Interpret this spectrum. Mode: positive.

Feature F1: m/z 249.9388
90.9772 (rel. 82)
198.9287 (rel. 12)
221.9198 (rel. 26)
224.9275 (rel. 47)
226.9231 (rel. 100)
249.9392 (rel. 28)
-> Reads as inorganic or metal-containing ion. Confidence 0.65. RT = 0.6 min

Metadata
Source given for the study: environmental samples
Acquired on: Q Exactive
Preparation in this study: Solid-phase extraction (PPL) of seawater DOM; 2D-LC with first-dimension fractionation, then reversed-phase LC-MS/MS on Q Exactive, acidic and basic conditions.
Run details: setting: surface seawater, pier; method: acidic mobile phase; material: seawater dissolved organic matter
Title: 2D-DOM I
